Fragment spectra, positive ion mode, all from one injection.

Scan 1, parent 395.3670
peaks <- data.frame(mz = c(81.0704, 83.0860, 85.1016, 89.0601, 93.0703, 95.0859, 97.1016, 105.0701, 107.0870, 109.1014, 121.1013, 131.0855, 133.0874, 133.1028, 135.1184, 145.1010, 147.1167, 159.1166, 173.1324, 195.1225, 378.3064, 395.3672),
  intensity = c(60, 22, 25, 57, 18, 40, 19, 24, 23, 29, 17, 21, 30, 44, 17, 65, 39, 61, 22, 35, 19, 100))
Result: Best ion formula, uncertain: C29H47+. Elutes at 5.8 min.
Assigned peaks: 395.3672 C29H47+ precursor | 173.1324 C13H17+ | 159.1166 C12H15+ | 147.1167 C11H15+ | 145.1010 C11H13+ | 131.0855 C10H11+ | 109.1014 C8H13+ | 105.0701 C8H9+ | 97.1016 C7H13+ | 95.0859 C7H11+ | 93.0703 C7H9+ | 85.1016 C6H13+ | 83.0860 C6H11+ | 81.0704 C6H9+

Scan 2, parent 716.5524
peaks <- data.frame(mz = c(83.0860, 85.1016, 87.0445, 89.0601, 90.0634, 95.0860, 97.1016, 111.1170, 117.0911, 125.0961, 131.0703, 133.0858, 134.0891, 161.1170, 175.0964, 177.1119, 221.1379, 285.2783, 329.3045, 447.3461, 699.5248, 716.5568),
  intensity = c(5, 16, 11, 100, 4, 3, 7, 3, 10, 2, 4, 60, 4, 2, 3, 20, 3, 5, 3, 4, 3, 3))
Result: [M+NH4]+ of C36H74O12; a weak lead is CCCCCCCCCCCCCCOCCOCCOCCOCCOCCOCCOCCOCCOCCOCCOCCO or something close to it. Likely class: Organooxygen compounds. Elutes at 5.8 min.
Assigned peaks: 716.5568 C36H78NO12+ precursor | 285.2783 C18H37O2+ | 177.1119 C8H17O4+ | 133.0858 C6H13O3+ | 117.0911 C6H13O2+ | 97.1016 C7H13+ | 89.0601 C4H9O2+ | 87.0445 C4H7O2+ | 85.1016 C6H13+ | 83.0860 C6H11+
Ranked candidates for C36H74O12 [M+NH4]+: CCCCCCCCCCCCCCOCCOCCOCCOCCOCCOCCOCCOCCOCCOCCOCCO (0.68) | none of these (0.32)

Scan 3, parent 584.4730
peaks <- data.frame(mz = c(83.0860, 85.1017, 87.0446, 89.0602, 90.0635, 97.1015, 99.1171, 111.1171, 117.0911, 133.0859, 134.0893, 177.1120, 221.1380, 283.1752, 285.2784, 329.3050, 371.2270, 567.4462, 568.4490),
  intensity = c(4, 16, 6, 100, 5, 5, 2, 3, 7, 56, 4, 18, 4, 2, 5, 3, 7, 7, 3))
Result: [M+NH4]+ of C30H62O9; a weak lead is CCCCCCCCCCCCCCOCCOCCOCCOCCOCCOCCOCCOCCO or something close to it. Likely class: Organooxygen compounds. Elutes at 5.8 min.
Assigned peaks: 567.4462 C30H63O9+ | 371.2270 C16H35O9+ | 285.2784 C18H37O2+ | 177.1120 C8H17O4+ | 133.0859 C6H13O3+ | 117.0911 C6H13O2+ | 97.1015 C7H13+ | 89.0602 C4H9O2+ | 87.0446 C4H7O2+ | 85.1017 C6H13+
Ranked candidates for C30H62O9 [M+NH4]+: CCCCCCCCCCCCCCOCCOCCOCCOCCOCCOCCOCCOCCO (0.65) | none of these (0.35)

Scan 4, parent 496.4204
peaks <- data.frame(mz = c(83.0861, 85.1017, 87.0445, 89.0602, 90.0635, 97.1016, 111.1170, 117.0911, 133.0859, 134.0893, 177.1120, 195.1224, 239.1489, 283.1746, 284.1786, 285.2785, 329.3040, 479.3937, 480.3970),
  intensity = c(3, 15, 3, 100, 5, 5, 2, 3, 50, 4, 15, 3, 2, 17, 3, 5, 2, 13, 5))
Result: [M+NH4]+ of C26H54O7; a weak lead is 3,6,9,12,15,18-Hexaoxadotriacontan-1-ol, CCCCCCCCCCCCCCOCCOCCOCCOCCOCCOCCO or something close to it. Elutes at 5.8 min.
Assigned peaks: 479.3937 C26H55O7+ | 283.1746 C12H27O7+ | 97.1016 C7H13+ | 85.1017 C6H13+
Ranked candidates for C26H54O7 [M+NH4]+: 3,6,9,12,15,18-Hexaoxadotriacontan-1-ol, CCCCCCCCCCCCCCOCCOCCOCCOCCOCCOCCO (0.59) | none of these (0.41)

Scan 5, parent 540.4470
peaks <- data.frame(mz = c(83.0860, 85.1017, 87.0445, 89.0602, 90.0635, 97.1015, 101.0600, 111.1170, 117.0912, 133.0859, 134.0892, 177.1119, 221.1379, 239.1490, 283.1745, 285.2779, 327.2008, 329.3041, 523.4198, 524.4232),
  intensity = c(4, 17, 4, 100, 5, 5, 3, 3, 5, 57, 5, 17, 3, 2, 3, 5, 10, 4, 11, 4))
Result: [M+NH4]+ of C28H58O8; a weak lead is CCCCCCCCCCCCCCOCCOCCOCCOCCOCCOCCOCCO or something close to it. Likely class: Organooxygen compounds. Elutes at 5.8 min.
Assigned peaks: 523.4198 C28H59O8+ | 327.2008 C14H31O8+ | 285.2779 C18H37O2+ | 117.0912 C6H13O2+ | 97.1015 C7H13+ | 85.1017 C6H13+
Ranked candidates for C28H58O8 [M+NH4]+: CCCCCCCCCCCCCCOCCOCCOCCOCCOCCOCCOCCO (0.53) | none of these (0.47)

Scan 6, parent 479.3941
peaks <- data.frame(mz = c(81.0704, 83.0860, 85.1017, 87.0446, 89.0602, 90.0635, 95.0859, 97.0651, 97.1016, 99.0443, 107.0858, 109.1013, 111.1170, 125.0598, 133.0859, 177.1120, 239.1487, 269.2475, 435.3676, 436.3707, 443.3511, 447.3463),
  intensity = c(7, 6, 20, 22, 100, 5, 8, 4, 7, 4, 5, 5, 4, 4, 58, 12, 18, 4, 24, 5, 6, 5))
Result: [M+H]+ of C26H54O7; a weak lead is 3,6,9,12,15,18-Hexaoxadotriacontan-1-ol, CCCCCCCCCCCCCCOCCOCCOCCOCCOCCOCCO or something close to it. Likely class: Organooxygen compounds. Elutes at 5.8 min.
Assigned peaks: 435.3676 C24H51O6+ | 239.1487 C10H23O6+ | 125.0598 C7H9O2+ | 111.1170 C8H15+ | 109.1013 C8H13+ | 107.0858 C8H11+ | 99.0443 C5H7O2+ | 97.1016 C7H13+ | 97.0651 C6H9O+ | 95.0859 C7H11+ | 87.0446 C4H7O2+ | 85.1017 C6H13+ | 83.0860 C6H11+ | 81.0704 C6H9+
Ranked candidates for C26H54O7 [M+H]+: 3,6,9,12,15,18-Hexaoxadotriacontan-1-ol, CCCCCCCCCCCCCCOCCOCCOCCOCCOCCOCCO (0.54) | none of these (0.46)

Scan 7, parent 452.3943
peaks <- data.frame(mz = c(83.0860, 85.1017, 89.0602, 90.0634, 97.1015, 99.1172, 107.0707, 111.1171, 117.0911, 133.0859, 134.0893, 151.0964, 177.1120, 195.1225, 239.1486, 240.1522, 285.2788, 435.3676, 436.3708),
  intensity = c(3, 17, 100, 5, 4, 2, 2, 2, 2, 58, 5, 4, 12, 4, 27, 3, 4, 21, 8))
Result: [M+NH4]+ of C24H50O6; a weak lead is CCCCCCCCCCCCCCOCCOCCOCCOCCOCCO or something close to it. Elutes at 5.8 min.
Assigned peaks: 435.3676 C24H51O6+ | 239.1486 C10H23O6+ | 151.0964 C6H15O4+ | 85.1017 C6H13+
Ranked candidates for C24H50O6 [M+NH4]+: CCCCCCCCCCCCCCOCCOCCOCCOCCOCCO (0.55) | none of these (0.45)

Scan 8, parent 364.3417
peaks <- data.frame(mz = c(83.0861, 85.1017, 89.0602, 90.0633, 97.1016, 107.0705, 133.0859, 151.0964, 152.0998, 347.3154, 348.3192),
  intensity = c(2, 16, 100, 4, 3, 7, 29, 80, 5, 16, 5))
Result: [M+NH4]+ of C20H42O4; a weak lead is 2-[2-(2-tetradecoxyethoxy)ethoxy]ethanol, CCCCCCCCCCCCCCOCCOCCOCCO or something close to it. Likely class: Organooxygen compounds. Elutes at 5.8 min.
Assigned peaks: 347.3154 C20H43O4+ | 151.0964 C6H15O4+ | 107.0705 C4H11O3+ | 85.1017 C6H13+
Ranked candidates for C20H42O4 [M+NH4]+: 2-[2-(2-tetradecoxyethoxy)ethoxy]ethanol, CCCCCCCCCCCCCCOCCOCCOCCO (0.61) | none of these (0.39)

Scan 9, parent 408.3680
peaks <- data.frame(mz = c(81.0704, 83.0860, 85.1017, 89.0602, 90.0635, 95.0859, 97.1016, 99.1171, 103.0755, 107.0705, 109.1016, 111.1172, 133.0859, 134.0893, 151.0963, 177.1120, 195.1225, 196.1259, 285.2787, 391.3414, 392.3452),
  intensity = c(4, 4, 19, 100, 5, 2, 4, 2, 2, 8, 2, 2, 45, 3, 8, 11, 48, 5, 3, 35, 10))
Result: [M+NH4]+ of C22H46O5; a weak lead is 2-[2-[2-(2-tetradecoxyethoxy)ethoxy]ethoxy]ethanol, CCCCCCCCCCCCCCOCCOCCOCCOCCO or something close to it. Elutes at 5.8 min.
Assigned peaks: 391.3414 C22H47O5+ | 195.1225 C8H19O5+ | 151.0963 C6H15O4+ | 107.0705 C4H11O3+ | 85.1017 C6H13+ | 83.0860 C6H11+
Ranked candidates for C22H46O5 [M+NH4]+: 2-[2-[2-(2-tetradecoxyethoxy)ethoxy]ethoxy]ethanol, CCCCCCCCCCCCCCOCCOCCOCCOCCO (0.69) | none of these (0.31)

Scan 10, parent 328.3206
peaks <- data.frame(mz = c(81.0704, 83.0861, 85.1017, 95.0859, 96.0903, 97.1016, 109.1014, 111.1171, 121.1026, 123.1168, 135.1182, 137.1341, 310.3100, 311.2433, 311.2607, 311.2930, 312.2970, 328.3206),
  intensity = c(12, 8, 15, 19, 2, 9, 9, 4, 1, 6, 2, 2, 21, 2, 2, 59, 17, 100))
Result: Likely NAE 18:0, CCCCCCCCCCCCCCCCCC(=O)NCCO or a close isomer (C20H41NO2, [M+H]+). Likely class: Organonitrogen compounds. Elutes at 5.8 min.
Assigned peaks: 328.3206 C20H42NO2+ precursor | 311.2930 C20H39O2+ | 310.3100 C20H40NO+ | 123.1168 C9H15+ | 111.1171 C8H15+ | 109.1014 C8H13+ | 97.1016 C7H13+ | 95.0859 C7H11+ | 85.1017 C6H13+ | 83.0861 C6H11+ | 81.0704 C6H9+
Ranked candidates for C20H41NO2 [M+H]+: NAE 18:0, CCCCCCCCCCCCCCCCCC(=O)NCCO (0.81) | none of these (0.19)

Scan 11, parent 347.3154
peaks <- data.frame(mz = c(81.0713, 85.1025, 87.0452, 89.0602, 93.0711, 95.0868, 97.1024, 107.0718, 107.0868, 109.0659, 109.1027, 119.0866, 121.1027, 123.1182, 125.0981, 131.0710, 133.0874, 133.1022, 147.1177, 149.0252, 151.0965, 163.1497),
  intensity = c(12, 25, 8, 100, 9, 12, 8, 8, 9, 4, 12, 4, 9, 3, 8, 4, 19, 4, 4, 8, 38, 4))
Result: C20H43O4+; most likely C20H42O4 as [M+H]+. No structure assigned. This scan alone may not settle the call. Elutes at 5.8 min.
Assigned peaks: 151.0965 C6H15O4+ | 133.1022 C10H13+
Ranked candidates for C20H42O4 [M+H]+: 2-[2-(2-tetradecoxyethoxy)ethoxy]ethanol, CCCCCCCCCCCCCCOCCOCCOCCO (0.14) | CCCCCCCCCCCCOCCOCC(C)OCC(C)O (in silico) (0.05) | none of these (0.81)

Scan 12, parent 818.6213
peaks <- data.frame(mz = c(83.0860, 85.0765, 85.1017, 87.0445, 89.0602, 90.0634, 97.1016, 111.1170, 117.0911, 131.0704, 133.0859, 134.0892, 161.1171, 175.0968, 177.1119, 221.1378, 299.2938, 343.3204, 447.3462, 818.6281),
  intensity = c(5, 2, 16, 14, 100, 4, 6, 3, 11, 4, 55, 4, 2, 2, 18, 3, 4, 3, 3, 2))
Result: [M+NH4]+ of C41H84O14; a weak lead is CCCCCCCCCCCCCCCOCCOCCOCCOCCOCCOCCOCCOCCOCCOCCOCCOCCOCCO or something close to it. Elutes at 5.8 min.
Assigned peaks: 818.6281 C41H88NO14+ precursor | 177.1119 C8H17O4+ | 133.0859 C6H13O3+ | 131.0704 C6H11O3+ | 117.0911 C6H13O2+ | 97.1016 C7H13+ | 89.0602 C4H9O2+ | 87.0445 C4H7O2+ | 85.1017 C6H13+ | 83.0860 C6H11+
Ranked candidates for C41H84O14 [M+NH4]+: CCCCCCCCCCCCCCCOCCOCCOCCOCCOCCOCCOCCOCCOCCOCCOCCOCCOCCO (0.50) | none of these (0.50)

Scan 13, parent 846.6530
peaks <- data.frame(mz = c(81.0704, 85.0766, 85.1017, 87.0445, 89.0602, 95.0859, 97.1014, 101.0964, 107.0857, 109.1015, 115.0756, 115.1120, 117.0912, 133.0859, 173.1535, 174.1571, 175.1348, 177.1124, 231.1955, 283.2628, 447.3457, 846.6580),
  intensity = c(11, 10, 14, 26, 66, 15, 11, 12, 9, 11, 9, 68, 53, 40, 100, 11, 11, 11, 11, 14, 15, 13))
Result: C43H92NO14+; most likely C43H88O14 as [M+NH4]+. No structure assigned. Elutes at 5.8 min.
Assigned peaks: 846.6580 C43H92NO14+ precursor | 447.3457 C28H47O4+ | 283.2628 C18H35O2+ | 231.1955 C13H27O3+ | 177.1124 C8H17O4+ | 175.1348 C12H17N+• | 173.1535 C10H21O2+ | 133.0859 C6H13O3+ | 117.0912 C6H13O2+ | 115.1120 C7H15O+ | 115.0756 C6H11O2+ | 109.1015 C8H13+ | 107.0857 C8H11+ | 101.0964 C6H13O+ | 97.1014 C7H13+ | 95.0859 C7H11+ | 89.0602 C4H9O2+ | 87.0445 C4H7O2+ | 85.1017 C6H13+ | 81.0704 C6H9+
Ranked candidates for C43H88O14 [M+NH4]+: CCCCOC(C)COC(C)COC(C)COC(C)COC(C)COC(C)COC(C)COC(C)COC(C)COC(C)COC(C)COC(C)COC(C)CO (0.05) | CCCCOCC(C)OCC(C)OCC(C)OCC(C)OCC(C)OCC(C)OCC(C)OCC(C)OCC(C)OCC(C)OCC(C)OCC(C)OCC(C)O (in silico) (0.04) | CCCCOCCCOCCCOCCCOCCCOCCCOCCCOCCCOCCCOCCCOCCCOCCCOCCCOCCCO (0.03) | none of these (0.88)

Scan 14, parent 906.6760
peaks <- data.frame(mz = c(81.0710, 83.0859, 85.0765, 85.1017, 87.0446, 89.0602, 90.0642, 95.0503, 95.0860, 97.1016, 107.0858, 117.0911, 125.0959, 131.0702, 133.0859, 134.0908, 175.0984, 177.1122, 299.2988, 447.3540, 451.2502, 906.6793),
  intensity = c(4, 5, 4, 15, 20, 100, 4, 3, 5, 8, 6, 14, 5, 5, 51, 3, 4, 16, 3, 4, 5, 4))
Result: Best ion formula, uncertain: C45H96NO16+. This scan alone may not settle the call. Elutes at 5.8 min.
Assigned peaks: 906.6793 C45H96NO16+ precursor | 177.1122 C8H17O4+ | 133.0859 C6H13O3+ | 131.0702 C6H11O3+ | 117.0911 C6H13O2+ | 107.0858 C8H11+ | 97.1016 C7H13+ | 95.0860 C7H11+ | 89.0602 C4H9O2+ | 87.0446 C4H7O2+ | 85.1017 C6H13+ | 83.0859 C6H11+
Ranked candidates for C45H92O16 [M+NH4]+: CCCCCCCCCCCCCCCOCCOCCOCCOCCOCCOCCOCCOCCOCCOCCOCCOCCOCCOCCOCCO (0.14) | none of these (0.86)

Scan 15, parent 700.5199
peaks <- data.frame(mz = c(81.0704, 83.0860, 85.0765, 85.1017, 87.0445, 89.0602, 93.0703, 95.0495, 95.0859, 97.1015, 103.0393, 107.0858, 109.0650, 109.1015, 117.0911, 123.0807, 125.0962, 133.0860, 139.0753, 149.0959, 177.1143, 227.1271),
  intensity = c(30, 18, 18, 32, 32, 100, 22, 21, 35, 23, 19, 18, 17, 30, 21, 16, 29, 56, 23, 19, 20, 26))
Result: C35H74NO12+; most likely C35H70O12 as [M+NH4]+. No structure assigned. This scan alone may not settle the call. Elutes at 5.8 min.
Assigned peaks: 227.1271 C12H19O4+ | 177.1143 C11H15NO+• | 149.0959 C10H13O+ | 139.0753 C8H11O2+ | 133.0860 C6H13O3+ | 117.0911 C6H13O2+ | 109.1015 C8H13+ | 109.0650 C7H9O+ | 107.0858 C8H11+ | 103.0393 C4H7O3+ | 97.1015 C7H13+ | 95.0859 C7H11+ | 95.0495 C6H7O+ | 93.0703 C7H9+ | 89.0602 C4H9O2+ | 87.0445 C4H7O2+ | 85.1017 C6H13+ | 83.0860 C6H11+ | 81.0704 C6H9+
Ranked candidates for C35H70O12 [M+NH4]+: CCCCCCCCCCCCCCC(=O)OCCOCCOCCOCCOCCOCCOCCOCCOCCOCCO (in silico) (0.13) | none of these (0.87)

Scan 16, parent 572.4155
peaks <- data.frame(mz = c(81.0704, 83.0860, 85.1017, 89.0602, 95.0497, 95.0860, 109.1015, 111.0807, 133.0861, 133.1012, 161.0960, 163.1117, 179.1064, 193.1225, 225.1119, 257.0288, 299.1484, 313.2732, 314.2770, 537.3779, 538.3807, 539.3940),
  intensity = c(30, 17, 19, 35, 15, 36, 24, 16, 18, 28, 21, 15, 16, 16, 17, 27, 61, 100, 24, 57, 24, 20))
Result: Best ion formula, uncertain: C31H58NO8+. Elutes at 5.8 min.
Assigned peaks: 537.3779 C31H53O7+ | 313.2732 C19H37O3+ | 299.1484 C15H23O6+ | 225.1119 C12H17O4+ | 193.1225 C12H17O2+ | 179.1064 C11H15O2+ | 163.1117 C11H15O+ | 161.0960 C11H13O+ | 133.1012 C10H13+ | 111.0807 C7H11O+ | 109.1015 C8H13+ | 95.0860 C7H11+ | 95.0497 C6H7O+ | 85.1017 C6H13+ | 83.0860 C6H11+ | 81.0704 C6H9+

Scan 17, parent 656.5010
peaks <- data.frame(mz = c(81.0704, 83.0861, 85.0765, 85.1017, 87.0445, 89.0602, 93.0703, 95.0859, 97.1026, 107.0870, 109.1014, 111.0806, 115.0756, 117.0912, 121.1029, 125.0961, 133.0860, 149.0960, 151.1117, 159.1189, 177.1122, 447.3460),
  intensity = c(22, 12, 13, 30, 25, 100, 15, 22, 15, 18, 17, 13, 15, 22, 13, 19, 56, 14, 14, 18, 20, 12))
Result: Best ion formula, uncertain: C34H71O11+. The selected precursor is its M+1 isotope peak. Elutes at 5.9 min.

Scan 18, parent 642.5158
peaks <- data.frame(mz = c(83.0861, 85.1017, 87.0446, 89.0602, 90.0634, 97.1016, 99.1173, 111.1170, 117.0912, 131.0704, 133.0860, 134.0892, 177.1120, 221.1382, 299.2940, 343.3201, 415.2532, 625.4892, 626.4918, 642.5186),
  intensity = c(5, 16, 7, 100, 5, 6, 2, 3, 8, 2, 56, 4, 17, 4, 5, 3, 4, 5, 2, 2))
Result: [M+NH4]+ of C33H68O10; a weak lead is CCCCCCCCCCCCCCCOCCOCCOCCOCCOCCOCCOCCOCCOCCO or something close to it. Elutes at 5.9 min.
Assigned peaks: 642.5186 C33H72NO10+ precursor | 625.4892 C33H69O10+ | 299.2940 C19H39O2+ | 177.1120 C8H17O4+ | 133.0860 C6H13O3+ | 117.0912 C6H13O2+ | 97.1016 C7H13+ | 89.0602 C4H9O2+ | 87.0446 C4H7O2+ | 85.1017 C6H13+ | 83.0861 C6H11+
Ranked candidates for C33H68O10 [M+NH4]+: CCCCCCCCCCCCCCCOCCOCCOCCOCCOCCOCCOCCOCCOCCO (0.52) | none of these (0.48)

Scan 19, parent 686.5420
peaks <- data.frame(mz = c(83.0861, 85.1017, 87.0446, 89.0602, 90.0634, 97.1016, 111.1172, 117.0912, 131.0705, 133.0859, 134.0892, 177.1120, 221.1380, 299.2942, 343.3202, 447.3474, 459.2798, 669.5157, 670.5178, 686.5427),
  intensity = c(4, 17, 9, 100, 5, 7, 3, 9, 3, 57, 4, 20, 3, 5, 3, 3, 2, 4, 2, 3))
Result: [M+NH4]+ of C35H72O11; a weak lead is CCCCCCCCCCCCCCCOCCOCCOCCOCCOCCOCCOCCOCCOCCOCCO or something close to it. Elutes at 5.9 min.
Assigned peaks: 686.5427 C35H76NO11+ precursor | 299.2942 C19H39O2+ | 177.1120 C8H17O4+ | 133.0859 C6H13O3+ | 117.0912 C6H13O2+ | 97.1016 C7H13+ | 89.0602 C4H9O2+ | 87.0446 C4H7O2+ | 85.1017 C6H13+ | 83.0861 C6H11+
Ranked candidates for C35H72O11 [M+NH4]+: CCCCCCCCCCCCCCCOCCOCCOCCOCCOCCOCCOCCOCCOCCOCCO (0.40) | none of these (0.60)

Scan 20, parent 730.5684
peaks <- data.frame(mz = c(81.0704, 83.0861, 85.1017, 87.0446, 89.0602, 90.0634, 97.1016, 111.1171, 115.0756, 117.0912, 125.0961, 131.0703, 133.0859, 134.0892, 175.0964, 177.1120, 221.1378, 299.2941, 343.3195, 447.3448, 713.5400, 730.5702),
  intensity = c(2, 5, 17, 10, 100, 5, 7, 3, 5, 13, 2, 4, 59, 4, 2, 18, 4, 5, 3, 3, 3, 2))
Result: [M+NH4]+ of C37H76O12; a weak lead is CCCCCCCCCCCCCCCOCCOCCOCCOCCOCCOCCOCCOCCOCCOCCOCCO or something close to it. Elutes at 5.9 min.
Assigned peaks: 730.5702 C37H80NO12+ precursor | 299.2941 C19H39O2+ | 177.1120 C8H17O4+ | 133.0859 C6H13O3+ | 117.0912 C6H13O2+ | 115.0756 C6H11O2+ | 97.1016 C7H13+ | 89.0602 C4H9O2+ | 87.0446 C4H7O2+ | 85.1017 C6H13+ | 83.0861 C6H11+
Ranked candidates for C37H76O12 [M+NH4]+: CCCCCCCCCCCCCCCOCCOCCOCCOCCOCCOCCOCCOCCOCCOCCOCCO (0.41) | none of these (0.59)

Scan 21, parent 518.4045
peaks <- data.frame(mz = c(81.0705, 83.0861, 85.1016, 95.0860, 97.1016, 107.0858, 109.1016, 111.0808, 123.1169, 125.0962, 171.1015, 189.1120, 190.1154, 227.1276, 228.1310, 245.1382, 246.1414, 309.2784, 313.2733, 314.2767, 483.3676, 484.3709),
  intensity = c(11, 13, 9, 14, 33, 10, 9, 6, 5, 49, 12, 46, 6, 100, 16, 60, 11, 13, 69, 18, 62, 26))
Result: Best ion formula, uncertain: C28H56NO7+. Elutes at 5.9 min.
Assigned peaks: 483.3676 C28H51O6+ | 313.2733 C19H37O3+ | 309.2784 C20H37O2+ | 245.1382 C12H21O5+ | 227.1276 C12H19O4+ | 189.1120 C9H17O4+ | 171.1015 C9H15O3+ | 123.1169 C9H15+ | 111.0808 C7H11O+ | 109.1016 C8H13+ | 107.0858 C8H11+ | 97.1016 C7H13+ | 95.0860 C7H11+ | 85.1016 C6H13+ | 83.0861 C6H11+ | 81.0705 C6H9+

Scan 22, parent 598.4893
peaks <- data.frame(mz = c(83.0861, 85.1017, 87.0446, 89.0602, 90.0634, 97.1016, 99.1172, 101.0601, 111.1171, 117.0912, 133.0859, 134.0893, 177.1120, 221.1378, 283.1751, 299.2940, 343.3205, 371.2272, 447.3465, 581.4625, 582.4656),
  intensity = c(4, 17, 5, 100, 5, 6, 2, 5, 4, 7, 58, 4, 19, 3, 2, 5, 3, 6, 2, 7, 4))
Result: [M+NH4]+ of C31H64O9; a weak lead is CCCCCCCCCCCCCCCOCCOCCOCCOCCOCCOCCOCCOCCO or something close to it. Likely class: Organooxygen compounds. Elutes at 5.9 min.
Assigned peaks: 581.4625 C31H65O9+ | 371.2272 C16H35O9+ | 299.2940 C19H39O2+ | 117.0912 C6H13O2+ | 101.0601 C5H9O2+ | 97.1016 C7H13+ | 87.0446 C4H7O2+ | 85.1017 C6H13+ | 83.0861 C6H11+
Ranked candidates for C31H64O9 [M+NH4]+: CCCCCCCCCCCCCCCOCCOCCOCCOCCOCCOCCOCCOCCO (0.68) | none of these (0.32)

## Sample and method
Listed for the study as a whole: Homo sapiens, environmental samples
MS platform: Orbitrap (Q-Exactive)
Preparation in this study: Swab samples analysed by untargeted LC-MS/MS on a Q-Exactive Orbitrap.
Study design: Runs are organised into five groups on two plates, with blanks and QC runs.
Material: swab
Repository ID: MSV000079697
